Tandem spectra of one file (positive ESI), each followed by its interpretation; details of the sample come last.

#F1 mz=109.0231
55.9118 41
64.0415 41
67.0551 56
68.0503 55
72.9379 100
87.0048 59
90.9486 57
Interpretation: Reads as inorganic or metal-containing ion. A better scan would help confirm this. Estimated probability 0.78. Elutes at 11.3 min.

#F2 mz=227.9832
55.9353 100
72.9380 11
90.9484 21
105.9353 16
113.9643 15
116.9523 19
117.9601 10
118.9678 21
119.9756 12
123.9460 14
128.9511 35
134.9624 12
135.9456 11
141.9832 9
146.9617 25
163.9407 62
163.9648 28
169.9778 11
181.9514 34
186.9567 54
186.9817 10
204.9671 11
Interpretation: Reads as inorganic or metal-containing ion. Estimated probability 0.80. Elutes at 11.3 min.

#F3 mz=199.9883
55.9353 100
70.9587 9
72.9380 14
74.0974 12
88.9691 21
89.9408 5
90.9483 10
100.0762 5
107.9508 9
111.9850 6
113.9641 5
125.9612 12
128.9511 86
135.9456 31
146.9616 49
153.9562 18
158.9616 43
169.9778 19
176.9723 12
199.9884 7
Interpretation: Reads as inorganic or metal-containing ion. Estimated probability 0.80. Elutes at 11.3 min.

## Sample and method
Acquired on: Q Exactive
Method: C18 positive, Q Exactive Plus
Run type: blank
Study: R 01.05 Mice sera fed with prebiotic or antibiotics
